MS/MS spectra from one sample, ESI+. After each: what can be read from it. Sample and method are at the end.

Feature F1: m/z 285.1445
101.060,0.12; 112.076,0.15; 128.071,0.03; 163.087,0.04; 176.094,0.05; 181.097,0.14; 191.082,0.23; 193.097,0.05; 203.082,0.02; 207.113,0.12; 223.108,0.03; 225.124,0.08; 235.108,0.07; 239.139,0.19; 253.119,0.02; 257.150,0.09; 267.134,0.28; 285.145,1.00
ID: C13H21N2O5+; most likely C13H20N2O5 as [M+H]+. No structure assigned. (p = 0.87). RT = 5.7 min.
Peak assignments: 101.060 = C5H9O2+; 112.076 = C6H10NO+; 128.071 = C6H10NO2+; 163.087 = C9H11N2O+; 176.094 = C10H12N2O+•; 181.097 = C9H13N2O2+; 191.082 = C10H11N2O2+ (C3H10O3 lost); 193.097 = C10H13N2O2+ (C3H8O3 lost); 203.082 = C11H11N2O2+ (C2H10O3 lost); 207.113 = C11H15N2O2+ (C2H6O3 lost); 223.108 = C11H15N2O3+ (C2H6O2 lost); 225.124 = C11H17N2O3+ (C2H4O2 lost); 235.108 = C12H15N2O3+ (CH6O2 lost); 239.139 = C12H19N2O3+ (CH2O2 lost); 253.119 = C12H17N2O4+ (CH4O lost); 257.150 = C12H21N2O4+ (CO lost); 285.145 = precursor

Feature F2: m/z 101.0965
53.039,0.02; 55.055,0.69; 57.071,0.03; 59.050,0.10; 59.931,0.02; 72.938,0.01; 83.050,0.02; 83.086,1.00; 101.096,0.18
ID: C6H13O+; most likely C6H12O as [M+H]+. No structure assigned. (p = 0.74). RT = 6.8 min.
Peak assignments: 55.055 = C4H7+ (C2H6O lost); 59.050 = C3H7O+ (C3H6 lost); 83.086 = C6H11+ (H2O lost); 101.096 = precursor

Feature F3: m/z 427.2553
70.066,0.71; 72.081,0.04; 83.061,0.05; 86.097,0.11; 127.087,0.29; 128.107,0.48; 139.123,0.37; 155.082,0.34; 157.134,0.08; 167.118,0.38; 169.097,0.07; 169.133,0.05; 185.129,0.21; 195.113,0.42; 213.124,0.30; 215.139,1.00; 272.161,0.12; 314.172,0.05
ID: C20H35N4O6+; most likely C20H34N4O6 as [M+H]+. No structure assigned. Likely class: Polypeptides. (p = 0.88). RT = 6.9 min.
Structure candidates for C20H34N4O6 [M+H]+, most likely first: CC(=O)NC(CC(C)C)C(=O)NCC(=O)N1CCCC1C(=O)NC(C(=O)O)C(C)C (in silico) (12%); other (88%)
Peak assignments: 70.066 = C4H8N+; 72.081 = C4H10N+; 83.061 = C4H7N2+; 86.097 = C5H12N+; 127.087 = C6H11N2O+; 128.107 = C7H14NO+; 139.123 = C8H15N2+; 155.082 = C7H11N2O2+; 157.134 = C8H17N2O+; 167.118 = C9H15N2O+; 169.097 = C8H13N2O2+; 185.129 = C9H17N2O2+; 195.113 = C10H15N2O2+; 213.124 = C10H17N2O3+; 215.139 = C10H19N2O3+; 272.161 = C12H22N3O4+; 314.172 = C14H24N3O5+

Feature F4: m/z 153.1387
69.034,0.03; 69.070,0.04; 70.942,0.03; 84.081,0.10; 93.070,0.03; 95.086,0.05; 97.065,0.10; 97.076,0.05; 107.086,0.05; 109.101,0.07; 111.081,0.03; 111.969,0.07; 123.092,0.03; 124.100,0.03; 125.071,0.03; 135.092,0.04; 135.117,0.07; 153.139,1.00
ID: Ion formula probably C9H17N2+. (p = 0.88). RT = 5.4 min.
Peak assignments: 69.070 = C5H9+ (C4H8N2 lost); 84.081 = C5H10N+ (C4H7N lost); 93.070 = C7H9+ (C2H8N2 lost); 95.086 = C7H11+ (C2H6N2 lost); 97.076 = C5H9N2+ (C4H8 lost); 107.086 = C8H11+ (CH6N2 lost); 109.101 = C8H13+ (CH4N2 lost); 123.092 = C7H11N2+ (C2H6 lost); 153.139 = precursor

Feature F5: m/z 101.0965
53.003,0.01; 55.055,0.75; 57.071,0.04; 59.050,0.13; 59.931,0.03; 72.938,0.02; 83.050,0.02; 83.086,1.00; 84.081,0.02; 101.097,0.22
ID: C6H13O+; most likely C6H12O as [M+H]+. No structure assigned. (p = 0.74). RT = 5.4 min.
Peak assignments: 55.055 = C4H7+ (C2H6O lost); 57.071 = C4H9+ (C2H4O lost); 59.050 = C3H7O+ (C3H6 lost); 83.086 = C6H11+ (H2O lost); 101.097 = precursor

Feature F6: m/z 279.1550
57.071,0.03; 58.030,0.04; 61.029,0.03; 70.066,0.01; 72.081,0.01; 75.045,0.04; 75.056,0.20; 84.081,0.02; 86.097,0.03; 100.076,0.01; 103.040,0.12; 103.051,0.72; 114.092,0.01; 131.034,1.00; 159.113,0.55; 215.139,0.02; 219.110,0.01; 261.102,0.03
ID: Ion formula probably C11H23N2O6+. (p = 0.51). RT = 6.1 min.
Peak assignments: 75.056 = C2H7N2O+; 103.040 = C4H7O3+; 103.051 = C3H7N2O2+; 131.034 = C5H7O4+; 159.113 = C7H15N2O2+

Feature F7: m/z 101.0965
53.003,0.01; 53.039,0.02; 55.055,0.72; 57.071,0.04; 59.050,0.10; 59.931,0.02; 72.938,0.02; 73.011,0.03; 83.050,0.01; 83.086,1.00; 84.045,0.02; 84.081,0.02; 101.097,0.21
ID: C6H13O+; most likely C6H12O as [M+H]+. No structure assigned. (p = 0.74). RT = 5.8 min.
Peak assignments: 55.055 = C4H7+ (C2H6O lost); 59.050 = C3H7O+ (C3H6 lost); 83.086 = C6H11+ (H2O lost); 101.097 = precursor

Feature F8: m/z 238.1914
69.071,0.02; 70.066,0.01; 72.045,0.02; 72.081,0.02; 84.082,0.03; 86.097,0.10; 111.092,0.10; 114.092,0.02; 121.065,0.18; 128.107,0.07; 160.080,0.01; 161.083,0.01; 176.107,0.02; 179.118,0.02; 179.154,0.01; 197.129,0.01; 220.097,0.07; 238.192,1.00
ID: Ion formula probably C13H24N3O+. (p = 0.60). RT = 5.8 min.
Peak assignments: 69.071 = C5H9+; 70.066 = C4H8N+; 72.045 = C3H6NO+; 72.081 = C4H10N+; 84.082 = C5H10N+; 86.097 = C5H12N+; 111.092 = C6H11N2+; 114.092 = C6H12NO+; 121.065 = C8H9O+; 128.107 = C7H14NO+; 179.118 = C10H15N2O+ (C3H9N lost); 179.154 = C11H19N2+ (C2H5NO lost); 238.192 = precursor

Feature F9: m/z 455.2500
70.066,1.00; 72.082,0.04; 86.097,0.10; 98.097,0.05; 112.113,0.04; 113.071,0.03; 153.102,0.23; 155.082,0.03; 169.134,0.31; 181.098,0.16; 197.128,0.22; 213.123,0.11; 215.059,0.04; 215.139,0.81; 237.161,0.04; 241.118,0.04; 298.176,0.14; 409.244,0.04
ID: C21H35N4O7+; most likely C21H34N4O7 as [M+H]+. No structure assigned. (p = 0.79). RT = 6.7 min.
Peak assignments: 70.066 = C4H8N+; 86.097 = C5H12N+; 98.097 = C6H12N+; 153.102 = C8H13N2O+; 169.134 = C9H17N2O+; 181.098 = C9H13N2O2+; 197.128 = C10H17N2O2+; 215.139 = C10H19N2O3+

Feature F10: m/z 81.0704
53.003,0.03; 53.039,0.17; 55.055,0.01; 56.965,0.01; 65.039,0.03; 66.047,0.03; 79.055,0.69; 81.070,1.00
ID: Mass differences fit C2H4 to 53.039. Small ions: 79.055 C6H7+. No formula scored well. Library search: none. RT = 5.0 min

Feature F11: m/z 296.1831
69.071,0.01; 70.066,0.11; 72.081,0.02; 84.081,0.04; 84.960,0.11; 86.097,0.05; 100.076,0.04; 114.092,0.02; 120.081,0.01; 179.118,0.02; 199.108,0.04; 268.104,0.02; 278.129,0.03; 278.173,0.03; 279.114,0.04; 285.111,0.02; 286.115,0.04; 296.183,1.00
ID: Mass differences fit H2O to 278.173. Small ions: 114.092 C6H12NO+, 100.076 C5H10NO+, 86.097 C5H12N+, 84.081 C5H10N+, 72.081 C4H10N+, 70.066 C4H8N+, 69.071 C5H9+. Possible markers: 86.097 (leucine or isoleucine immonium), 84.081 (lysine or pipecolate immonium), 70.066 (proline immonium). No formula scored well. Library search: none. RT = 6.8 min

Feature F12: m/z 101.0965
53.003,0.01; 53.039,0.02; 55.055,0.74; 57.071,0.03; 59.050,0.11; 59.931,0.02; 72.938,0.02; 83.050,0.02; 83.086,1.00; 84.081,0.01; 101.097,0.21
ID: C6H13O+; most likely C6H12O as [M+H]+. No structure assigned. (p = 0.74). RT = 5.1 min.
Peak assignments: 55.055 = C4H7+ (C2H6O lost); 59.050 = C3H7O+ (C3H6 lost); 83.086 = C6H11+ (H2O lost); 101.097 = precursor

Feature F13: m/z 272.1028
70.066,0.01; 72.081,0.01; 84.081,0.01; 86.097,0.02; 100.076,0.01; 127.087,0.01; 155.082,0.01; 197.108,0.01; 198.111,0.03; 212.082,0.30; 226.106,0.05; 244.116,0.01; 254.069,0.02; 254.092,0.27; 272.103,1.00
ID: C14H14N3O3+; most likely C14H13N3O3 as [M+H]+. No structure assigned. RT = 6.2 min

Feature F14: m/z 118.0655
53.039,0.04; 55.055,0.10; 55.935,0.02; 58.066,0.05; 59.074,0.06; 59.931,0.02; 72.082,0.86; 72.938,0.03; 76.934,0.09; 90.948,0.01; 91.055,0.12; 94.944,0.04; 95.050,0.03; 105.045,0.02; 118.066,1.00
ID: Ion formula probably C8H8N+. RT = 5.0 min

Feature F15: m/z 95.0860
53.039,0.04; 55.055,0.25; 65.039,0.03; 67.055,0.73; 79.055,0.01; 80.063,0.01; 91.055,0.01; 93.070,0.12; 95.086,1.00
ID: Mass differences fit C2H4 to 67.055. Small ions: 93.070 C7H9+, 67.055 C5H7+. No formula scored well. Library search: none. RT = 6.3 min

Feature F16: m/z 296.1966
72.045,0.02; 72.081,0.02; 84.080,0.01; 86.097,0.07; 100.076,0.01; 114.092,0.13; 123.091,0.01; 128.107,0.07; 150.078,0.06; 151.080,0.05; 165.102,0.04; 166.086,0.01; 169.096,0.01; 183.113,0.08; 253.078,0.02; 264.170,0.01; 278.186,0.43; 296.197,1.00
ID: C15H26N3O3+; most likely C15H25N3O3 as [M+H]+. No structure assigned. RT = 5.3 min

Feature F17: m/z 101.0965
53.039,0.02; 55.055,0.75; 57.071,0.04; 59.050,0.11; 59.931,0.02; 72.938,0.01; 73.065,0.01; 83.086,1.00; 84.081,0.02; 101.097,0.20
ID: C6H13O+; most likely C6H12O as [M+H]+. No structure assigned. (p = 0.74). RT = 6.1 min.
Peak assignments: 55.055 = C4H7+ (C2H6O lost); 59.050 = C3H7O+ (C3H6 lost); 83.086 = C6H11+ (H2O lost); 101.097 = precursor

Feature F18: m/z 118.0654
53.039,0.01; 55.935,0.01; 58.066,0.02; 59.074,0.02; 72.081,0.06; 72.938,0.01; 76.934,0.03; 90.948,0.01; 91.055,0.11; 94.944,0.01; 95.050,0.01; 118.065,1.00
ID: Ion formula C8H8N+; adduct and structure open. RT = 6.2 min

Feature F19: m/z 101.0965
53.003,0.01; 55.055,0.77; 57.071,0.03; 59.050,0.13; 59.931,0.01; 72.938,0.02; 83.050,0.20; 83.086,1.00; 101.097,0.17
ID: C6H13O+; most likely C6H12O as [M+H]+. No structure assigned. (p = 0.73). RT = 6.6 min.
Peak assignments: 55.055 = C4H7+ (C2H6O lost); 59.050 = C3H7O+ (C3H6 lost); 83.086 = C6H11+ (H2O lost); 101.097 = precursor

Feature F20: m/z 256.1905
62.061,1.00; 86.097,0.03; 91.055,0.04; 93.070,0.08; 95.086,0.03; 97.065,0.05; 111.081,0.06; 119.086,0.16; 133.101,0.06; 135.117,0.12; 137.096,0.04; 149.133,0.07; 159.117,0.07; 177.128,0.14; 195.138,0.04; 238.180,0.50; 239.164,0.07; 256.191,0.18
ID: Tentatively the lipid NAE 12:2;O (C14H25NO3, [M+H]+). (p = 0.51). RT = 6.8 min.
Peak assignments: 62.061 = C2H8NO+; 93.070 = C7H9+; 97.065 = C6H9O+; 111.081 = C7H11O+; 119.086 = C9H11+; 133.101 = C10H13+; 135.117 = C10H15+; 149.133 = C11H17+; 159.117 = C12H15+ (C2H11NO3 lost); 177.128 = C12H17O+ (C2H9NO2 lost); 238.180 = C14H24NO2+ (H2O lost); 256.191 = precursor

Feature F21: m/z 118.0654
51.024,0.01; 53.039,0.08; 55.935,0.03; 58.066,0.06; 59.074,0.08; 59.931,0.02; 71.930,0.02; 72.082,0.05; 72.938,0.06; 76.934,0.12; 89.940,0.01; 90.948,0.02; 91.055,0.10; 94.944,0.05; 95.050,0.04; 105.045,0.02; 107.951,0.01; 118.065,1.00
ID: Ion formula C8H8N+; adduct and structure open. RT = 6.8 min

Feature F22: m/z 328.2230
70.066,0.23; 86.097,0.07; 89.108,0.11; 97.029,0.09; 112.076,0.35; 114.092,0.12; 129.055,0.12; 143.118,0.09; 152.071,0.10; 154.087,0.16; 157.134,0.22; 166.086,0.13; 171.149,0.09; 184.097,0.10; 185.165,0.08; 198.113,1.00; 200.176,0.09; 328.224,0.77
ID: Ion formula probably C16H30N3O4+. The call may need more than this one scan. (p = 0.73). RT = 4.9 min.
Peak assignments: 70.066 = C4H8N+; 86.097 = C5H12N+; 89.108 = C4H13N2+; 97.029 = C5H5O2+; 112.076 = C6H10NO+; 114.092 = C6H12NO+; 129.055 = C6H9O3+; 143.118 = C7H15N2O+; 152.071 = C8H10NO2+; 154.087 = C8H12NO2+; 157.134 = C8H17N2O+; 166.086 = C9H12NO2+; 171.149 = C9H19N2O+; 184.097 = C9H14NO3+; 185.165 = C10H21N2O+; 198.113 = C10H16NO3+; 200.176 = C10H22N3O+; 328.224 = precursor

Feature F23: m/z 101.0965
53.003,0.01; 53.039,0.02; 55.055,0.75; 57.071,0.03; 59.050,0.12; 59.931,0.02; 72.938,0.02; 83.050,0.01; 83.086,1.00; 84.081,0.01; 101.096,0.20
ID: C6H13O+; most likely C6H12O as [M+H]+. No structure assigned. (p = 0.74). RT = 6.2 min.
Peak assignments: 55.055 = C4H7+ (C2H6O lost); 59.050 = C3H7O+ (C3H6 lost); 83.086 = C6H11+ (H2O lost); 101.096 = precursor

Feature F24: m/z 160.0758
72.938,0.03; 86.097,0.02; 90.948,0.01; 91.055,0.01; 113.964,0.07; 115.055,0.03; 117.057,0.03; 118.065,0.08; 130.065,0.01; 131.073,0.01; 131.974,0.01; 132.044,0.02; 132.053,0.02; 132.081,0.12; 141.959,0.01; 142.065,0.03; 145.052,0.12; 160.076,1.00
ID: C10H10NO+; most likely C10H9NO as [M+H]+. No structure assigned. (p = 0.81). RT = 6.3 min.
Peak assignments: 91.055 = C7H7+ (C3H3NO lost); 115.055 = C9H7+ (CH3NO lost); 117.057 = C8H7N+•; 118.065 = C8H8N+ (C2H2O lost); 130.065 = C9H8N+ (CH2O lost); 132.044 = C8H6NO+ (C2H4 lost); 132.081 = C9H10N+ (CO lost); 142.065 = C10H8N+ (H2O lost); 145.052 = C9H7NO+•; 160.076 = precursor

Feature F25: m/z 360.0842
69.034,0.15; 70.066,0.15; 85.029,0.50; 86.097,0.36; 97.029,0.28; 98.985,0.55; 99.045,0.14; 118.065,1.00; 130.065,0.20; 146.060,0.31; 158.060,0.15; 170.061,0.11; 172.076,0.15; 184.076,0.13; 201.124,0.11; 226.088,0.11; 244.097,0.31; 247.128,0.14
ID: Tentatively iglu#2, O=P(O)(O)OC1C(O)C(CO)OC(n2ccc3ccccc32)C1O or a related isomer (C14H18NO8P, [M+H]+). (p = 0.51). RT = 6.2 min.
Structure candidates for C14H18NO8P [M+H]+, most likely first: iglu#2, O=P(O)(O)OC1C(O)C(CO)OC(n2ccc3ccccc32)C1O (28%); O=P(O)(O)OCC1OC(n2ccc3ccccc32)C(O)C(O)C1O (in silico) (3%); other (69%)
Peak assignments: 69.034 = C4H5O+; 70.066 = C4H8N+; 85.029 = C4H5O2+; 86.097 = C5H12N+; 97.029 = C5H5O2+; 98.985 = H4O4P+; 99.045 = C5H7O2+; 118.065 = C8H8N+; 130.065 = C9H8N+; 146.060 = C9H8NO+; 158.060 = C10H8NO+; 170.061 = C11H8NO+; 172.076 = C11H10NO+; 184.076 = C12H10NO+

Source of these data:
Sample origin: Caenorhabditis elegans
Instrument: Q Exactive HF
Study design: Comparative metabolomics of C. elegans mutants lacking lysosome-related organelles (glo-1) or carboxylesterases (cest genes) against wild type, to find which modular ascarosides and glucosides depend on them. Worm body (endo) and spent medium (exo) extracts were analysed.
Preparation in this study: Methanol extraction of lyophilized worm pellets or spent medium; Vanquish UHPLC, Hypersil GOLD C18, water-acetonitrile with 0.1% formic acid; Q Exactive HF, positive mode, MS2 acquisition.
This injection: material: spent medium (exo-metabolome); genotype: glo-1 null mutant; method: MS2 acquisition: top5
Study: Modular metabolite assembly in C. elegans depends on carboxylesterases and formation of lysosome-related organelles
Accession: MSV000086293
